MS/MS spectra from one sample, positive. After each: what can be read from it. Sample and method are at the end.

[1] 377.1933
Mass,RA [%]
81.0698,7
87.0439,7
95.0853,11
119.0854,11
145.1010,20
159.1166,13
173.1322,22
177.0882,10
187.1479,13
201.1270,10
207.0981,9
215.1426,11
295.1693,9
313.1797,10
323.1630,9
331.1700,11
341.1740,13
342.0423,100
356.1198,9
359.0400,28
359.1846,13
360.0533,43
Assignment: Tentative composition C21H29O6+. A better scan would help confirm this. Elutes at 4.6 min.

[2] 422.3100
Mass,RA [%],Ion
67.0543,43,C5H7+
71.0855,28,C5H11+
81.0698,71,C6H9+
93.0697,32,C7H9+
95.0854,41,C7H11+
97.1011,32,C7H13+
99.0803,51,C6H11O+
107.0854,33,C8H11+
109.1010,32,C8H13+
123.1166,54,C9H15+
125.0959,42,C8H13O+
151.1115,28,C10H15O+
159.1165,28,C12H15+
161.1323,32,C12H17+
173.1163,52,C9H17O3+
177.0882,31,
177.1272,27,C12H17O+
179.1427,72,C12H19O+
189.1118,70,C9H17O4+
195.1375,39,C12H19O2+
215.1630,31,C12H23O3+
277.2158,100,C18H29O2+
Assignment: Probably MG 18:1;O3, C21H40O7, as [M+NH4]+. Elutes at 4.5 min.

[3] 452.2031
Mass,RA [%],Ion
81.0697,5,C6H9+
93.0697,6,C7H9+
95.0853,5,C7H11+
105.0697,3,C8H9+
107.0853,4,C8H11+
109.1011,3,C8H13+
111.0803,3,C7H11O+
119.0853,4,C9H11+
121.1009,4,
133.1009,4,C10H13+
135.1164,3,C10H15+
145.1008,3,C11H13+
159.1163,3,C12H15+
161.1320,4,C12H17+
210.0372,5,C7H9NNaO5+
283.1666,6,C17H24NaO2+
390.1658,3,C22H25NNaO4+ (C2H6O2 lost)
408.1768,19,C22H27NNaO5+ (C2H4O lost)
415.2470,4,
434.1914,12,C24H29NNaO5+ (H2O lost)
435.1913,23,
452.2030,100,C24H31NNaO6+ precursor
Assignment: C24H31NNaO6+; most likely C24H31NO6 as [M+Na]+. No structure assigned. Elutes at 4.5 min.

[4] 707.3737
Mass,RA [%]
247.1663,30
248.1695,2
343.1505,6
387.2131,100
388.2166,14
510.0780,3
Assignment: Ranked ion formulas (unconfirmed): C39H56NaO10+ (score 0.37, explains 81%). Elutes at 4.5 min.

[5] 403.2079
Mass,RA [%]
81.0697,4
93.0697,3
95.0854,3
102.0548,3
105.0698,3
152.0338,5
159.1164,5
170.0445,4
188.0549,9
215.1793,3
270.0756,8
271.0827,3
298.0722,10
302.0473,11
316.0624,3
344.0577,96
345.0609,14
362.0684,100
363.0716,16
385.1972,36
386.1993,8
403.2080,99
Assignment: C21H32NaO6+; most likely C21H32O6 as [M+Na]+. No structure assigned. Much of the strong signal is not assigned to this ion. Elutes at 4.6 min.

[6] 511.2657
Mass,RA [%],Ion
81.0697,1,C6H9+
95.0853,1,C7H11+
109.0644,1,C7H9O+
243.0651,1,C14H11O4+
255.0656,1,C15H11O4+
271.0594,1,C15H11O5+
272.0678,1,
273.0755,4,C15H13O5+
274.0778,1,
333.1304,1,C16H22NaO6+
341.2071,1,C20H30NaO3+
345.1646,1,
385.1982,1,C21H30NaO5+
403.2082,12,C21H32NaO6+
404.2122,1,
441.1878,2,C23H30NaO7+ (C5H10 lost)
453.2224,2,C25H34NaO6+ (C3H6O lost)
455.0184,1,
468.1984,2,
470.2120,1,
493.2547,1,C28H38NaO6+ (H2O lost)
511.2655,100,C28H40NaO7+ precursor
Assignment: C28H40NaO7+; most likely C28H40O7 as [M+Na]+. No structure assigned. Elutes at 4.6 min.

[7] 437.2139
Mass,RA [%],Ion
81.0697,4,C6H9+
95.0853,5,C7H11+
99.0803,4,C6H11O+
107.0853,3,C8H11+
109.1010,4,C8H13+
111.0802,4,C7H11O+
121.1009,4,
125.0207,5,C4H6NaO3+
189.0907,8,C12H13O2+
210.0369,8,
251.1005,5,
259.0598,6,
281.1531,5,C19H21O2+
317.1716,28,C17H26NaO4+
318.1753,3,
401.1929,41,
402.1962,5,
404.2080,4,
406.1970,4,
419.2025,17,C21H32NaO7+ (H2O lost)
419.2550,12,
437.2135,100,C21H34NaO8+ precursor
Assignment: Tentative composition C21H34NaO8+. Elutes at 4.5 min.

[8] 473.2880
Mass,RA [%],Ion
71.0491,39,C4H7O+
81.0697,32,C6H9+
93.0697,24,C7H9+
95.0854,39,C7H11+
97.0646,46,C6H9O+
107.0853,28,C8H11+
109.1010,26,C8H13+
111.0802,39,C7H11O+
121.1009,30,
173.0958,25,C12H13O+
189.0906,32,C12H13O2+
191.0678,25,
243.0647,100,C14H11O4+
271.0594,33,
272.0671,72,C15H12O5+•
273.0746,51,C15H13O5+
281.1531,25,C19H21O2+
314.0475,38,
428.1994,30,
429.2606,48,
437.2293,32,
455.2781,39,C28H39O5+ (H2O lost)
Assignment: Tentative composition C28H41O6+. A better scan would help confirm this. Elutes at 4.5 min.
Structure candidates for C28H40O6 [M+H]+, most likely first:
- CC1=CC(C)CCC2OC(C3=C(O)C(=O)C=C4OC(O)(C=C43)C(C)CC(C)C1)C(C)C(O)C2C 10%
- CC1CC(C(C)(O)C2CCC3C4C5OC5C5(O)CC=CC(=O)C5(C)C4CCC32C)OC(=O)C1C 8%
- other 82%

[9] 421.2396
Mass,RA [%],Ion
81.0698,11,C6H9+
93.0698,7,C7H9+
95.0854,8,C7H11+
99.0802,6,C6H11O+
107.0853,8,C8H11+
119.0855,6,C9H11+
121.1010,7,
123.1166,9,C9H15+
135.1167,8,C10H15+
161.1321,8,C12H17+
177.0880,100,C7H9N6+
179.1428,52,C12H19O+
189.1117,8,C9H17O4+
207.0986,95,C8H11N6O+
245.1355,9,C8H17N6O3+
253.1400,6,
277.2155,13,
283.1507,49,
301.1610,11,C11H21N6O4+
329.1924,6,C13H25N6O4+ (C3H8O3 lost)
402.1942,9,
403.2071,12,
Assignment: [M+H]+ of C16H32N6O7; a weak lead is COCOCN(COC)c1nc(N(COC)COC)nc(N(COC)COC)n1 or something close to it. Class: Organonitrogen compounds. Elutes at 4.5 min.
Structure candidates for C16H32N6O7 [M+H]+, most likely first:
- COCOCN(COC)c1nc(N(COC)COC)nc(N(COC)COC)n1 35%
- other 65%

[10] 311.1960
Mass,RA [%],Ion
81.0697,6,C6H9+
86.0962,41,C5H12N+
95.0853,4,C7H11+
97.1010,4,C7H13+
107.0853,4,C8H11+
138.1275,6,C9H16N+
156.1016,5,C8H14NO2+
170.0598,5,C11H8NO+
198.1122,4,C10H16NO3+
206.1171,5,C12H16NO2+
220.1691,8,C14H22NO+ (C2H5NO3 lost)
241.0185,7,
252.0109,9,
255.0760,8,
256.0422,12,
265.1906,41,C15H25N2O2+ (CH2O2 lost)
266.1729,14,
275.2002,8,
283.2011,6,C15H27N2O3+ (CO lost)
284.0369,7,
293.2140,5,
311.1960,100,C16H27N2O4+ precursor
Assignment: C16H27N2O4+; most likely C16H26N2O4 as [M+H]+. No structure assigned. Elutes at 4.5 min.

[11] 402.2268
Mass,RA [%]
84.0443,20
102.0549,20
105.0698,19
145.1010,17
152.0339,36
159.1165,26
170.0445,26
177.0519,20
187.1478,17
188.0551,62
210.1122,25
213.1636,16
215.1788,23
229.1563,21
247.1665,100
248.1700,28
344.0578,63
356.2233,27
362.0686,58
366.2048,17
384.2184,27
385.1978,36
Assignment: Neutral losses: 2 H2O to 366.2048. Small ions: 170.0445 C7H8NO4+, 159.1165 C12H15+, 145.1010 C11H13+, 105.0698 C8H9+, 102.0549 C4H8NO2+, 84.0443 C4H6NO+. Elutes at 4.6 min.

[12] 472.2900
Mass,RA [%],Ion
81.0697,18,C6H9+
84.0806,11,C5H10N+
95.0854,9,C7H11+
97.0646,8,C6H9O+
99.0439,5,C5H7O2+
101.0231,17,C4H5O3+
102.0912,12,C5H12NO+
111.0803,7,C7H11O+
115.0387,9,C5H7O3+
121.1009,5,
123.1165,47,C9H15+
145.0492,6,C6H9O4+
159.0649,22,C7H11O4+
201.1114,10,C10H17O4+
216.1226,100,C10H18NO4+
217.1257,6,
243.0646,7,C14H11O4+
258.1695,78,C13H24NO4+
259.1726,7,
272.0676,5,
428.2025,5,
472.2891,65,C24H42NO8+ precursor
Assignment: Tentative composition C24H42NO8+. A better scan would help confirm this. Elutes at 4.5 min.

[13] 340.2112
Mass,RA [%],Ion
55.0181,10,C3H3O+
69.0335,4,C4H5O+
81.0698,4,C6H9+
85.0283,6,C4H5O2+
95.0854,5,C7H11+
105.0697,6,C8H9+
109.0646,4,C7H9O+
119.0854,4,C9H11+
139.0388,6,C7H7O3+
141.0544,12,C7H9O3+
145.1009,11,C11H13+
147.1166,35,C11H15+
155.0853,5,C12H11+
159.1166,5,C12H15+
169.1007,5,C13H13+
182.1085,5,
187.1478,14,C14H19+
197.1322,27,C15H17+
215.1427,100,C15H19O+
216.1460,9,
287.1634,5,C18H23O3+ (2 H2O + NH3 lost)
305.1743,9,C18H25O4+ (H2O + NH3 lost)
Assignment: C18H30NO5+; most likely C18H26O5 as [M+NH4]+. No structure assigned. Elutes at 4.6 min.

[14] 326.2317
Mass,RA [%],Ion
67.0542,5,C5H7+
79.0541,8,C6H7+
81.0697,11,C6H9+
86.0962,7,C5H12N+
93.0697,10,C7H9+
95.0854,8,C7H11+
107.0853,9,C8H11+
109.0646,4,C7H9O+
119.0853,4,C9H11+
121.1009,14,
132.1016,5,C6H14NO2+
133.1008,4,
135.0802,4,
145.1009,4,C11H13+
149.1322,100,C11H17+
150.0909,6,C9H12NO+
150.1355,6,
168.1015,17,C9H14NO2+
195.1375,29,C12H19O2+
289.1794,6,
291.0408,5,
326.2310,4,C18H32NO4+ precursor
Assignment: C18H32NO4+; most likely C18H31NO4 as [M+H]+. No structure assigned. Elutes at 4.5 min.
Structure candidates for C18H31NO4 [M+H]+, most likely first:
- N-<9,10-dihydrojasmonoyl>-(S)-isoleucine, CCCCCC1C(=O)CCC1CC(=O)NC(C(=O)O)C(C)CC 18%
- other 82%

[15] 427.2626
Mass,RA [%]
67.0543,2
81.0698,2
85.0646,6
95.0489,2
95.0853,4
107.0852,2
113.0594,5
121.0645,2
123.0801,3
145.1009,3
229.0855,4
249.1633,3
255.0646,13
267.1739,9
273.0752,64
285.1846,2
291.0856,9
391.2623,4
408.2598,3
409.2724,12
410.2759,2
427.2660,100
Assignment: Small ions: 113.0594 C6H9O2+, 95.0853 C7H11+, 85.0646 C5H9O+. Elutes at 4.6 min.

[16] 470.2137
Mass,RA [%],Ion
95.0869,2,
97.0662,1,
111.0818,2,
121.1026,1,
271.0596,2,C15H11O5+
272.0632,3,
273.0752,2,C15H13O5+
274.0786,2,
281.1528,1,
325.1771,2,C19H26NaO3+
351.1556,6,C20H24NaO4+
368.1467,2,C19H23NNaO5+
369.1661,3,C20H26NaO5+
381.0901,1,
408.2205,2,
409.0852,2,
426.1875,32,C22H29NNaO6+ (C2H4O lost)
427.1909,5,
451.2459,1,
452.2018,2,C24H31NNaO6+ (H2O lost)
453.2671,1,
470.2126,100,C24H33NNaO7+ precursor
Assignment: Tentative composition C24H33NNaO7+. A better scan would help confirm this. Elutes at 4.5 min.

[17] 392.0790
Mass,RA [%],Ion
71.0855,3,
86.0598,100,C4H8NO+
118.0318,32,C4H8NOS+
120.0475,9,C4H10NOS+
149.0230,21,C8H5O3+
177.0880,11,
207.0985,8,
249.0210,8,C12H9O4S+
273.0389,7,C14H9O6+
277.0159,3,
283.1507,3,
287.0003,6,
305.0107,70,C14H9O6S+ (C4H9NO lost)
306.0141,7,
307.0264,5,C14H11O6S+ (C4H7NO lost)
333.0418,34,C16H13O6S+ (C2H5NO lost)
334.0452,4,
350.0684,19,C16H16NO6S+ (C2H2O lost)
352.1509,34,
359.1456,10,
360.1476,3,
392.0776,20,C18H18NO7S+ precursor
Assignment: C18H18NO7S+; most likely C18H17NO7S as [M+H]+. No structure assigned. Elutes at 4.5 min.

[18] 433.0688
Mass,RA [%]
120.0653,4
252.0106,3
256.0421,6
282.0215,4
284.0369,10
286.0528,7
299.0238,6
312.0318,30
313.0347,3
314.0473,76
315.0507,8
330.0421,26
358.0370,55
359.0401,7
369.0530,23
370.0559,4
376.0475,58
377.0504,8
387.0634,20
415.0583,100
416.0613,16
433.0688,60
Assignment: Reads as iron adduct ion (FeC18H21N2O7+). Elutes at 4.5 min.

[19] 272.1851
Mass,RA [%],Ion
62.0602,57,C2H8NO+
69.0698,6,C5H9+
72.0443,6,C3H6NO+
81.0697,8,C6H9+
83.0853,6,C6H11+
95.0854,6,C7H11+
105.0696,6,C8H9+
133.1009,19,C10H13+
147.1165,19,C11H15+
150.0910,6,
151.1115,10,C10H15O+
165.1271,11,C11H17O+
175.1115,10,C12H15O+ (C2H11NO3 lost)
193.1221,31,C12H17O2+ (C2H9NO2 lost)
208.1692,10,C13H22NO+ (CH2O2 + H2O lost)
218.1536,5,C14H20NO+ (3 H2O lost)
236.1641,100,C14H22NO2+ (2 H2O lost)
237.1676,10,
254.1746,82,C14H24NO3+ (H2O lost)
255.0648,6,
255.1782,8,
272.1855,21,C14H26NO4+ precursor
Assignment: Tentatively the lipid NAE 12:2;O2 (C14H25NO4, [M+H]+). Elutes at 4.6 min.

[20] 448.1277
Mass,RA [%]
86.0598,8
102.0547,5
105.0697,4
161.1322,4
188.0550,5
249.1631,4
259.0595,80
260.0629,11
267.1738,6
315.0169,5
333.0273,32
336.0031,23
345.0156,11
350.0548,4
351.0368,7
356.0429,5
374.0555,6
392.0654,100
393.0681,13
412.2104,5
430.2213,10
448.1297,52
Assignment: Neutral losses: C4H8 to 392.0654. Small ions: 86.0598 C4H8NO+. Ranked ion formulas (unconfirmed): C18H28NO8P2+ (score 0.42, explains 76%). Elutes at 4.5 min.

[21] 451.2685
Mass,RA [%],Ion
81.0697,83,C6H9+
85.0647,57,C5H9O+
93.0697,100,C7H9+
95.0854,87,C7H11+
105.0697,67,C8H9+
107.0853,87,C8H11+
109.1011,58,C8H13+
111.0802,44,C7H11O+
119.0853,65,C9H11+
121.1009,65,
123.1164,35,C9H15+
133.1010,59,C10H13+
135.1165,60,C10H15+
145.1009,38,C11H13+
147.1165,39,C11H15+
159.1165,44,C12H15+
161.1322,70,C12H17+
173.1320,39,C13H17+
408.1765,50,
415.2476,97,C25H35O5+ (2 H2O lost)
433.2628,58,
451.2658,71,C25H39O7+ precursor
Assignment: C25H39O7+; most likely C25H38O7 as [M+H]+. No structure assigned. Elutes at 4.5 min.

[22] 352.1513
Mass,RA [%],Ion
81.0697,2,C6H9+
93.0698,1,C7H9+
95.0855,2,C7H11+
101.0596,2,C5H9O2+
105.0696,1,C8H9+
107.0855,2,C8H11+
119.0854,1,C9H11+
121.1011,2,
123.0802,1,C8H11O+
133.1009,1,C10H13+
135.0804,1,C9H11O+
147.1164,2,C11H15+
152.0340,2,C7H6NO3+
163.1115,2,C11H15O+
164.1514,2,
170.0448,1,C7H8NO4+
188.0551,3,
192.0263,4,C7H7NNaO4+
290.1387,1,C16H20NO4+ (C3H3Na lost)
309.1807,4,
311.1956,2,
352.1508,100,C19H23NNaO4+ precursor
Assignment: C19H23NNaO4+; most likely C19H23NO4 as [M+Na]+. No structure assigned. This ion alone may not settle the call. Elutes at 4.5 min.

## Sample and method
Organism: Alternaria
Instrument: Q Exactive
Sample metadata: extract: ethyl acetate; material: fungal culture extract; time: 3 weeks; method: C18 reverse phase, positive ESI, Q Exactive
Project: Chemical and Genetic Fungal Diversity
Repository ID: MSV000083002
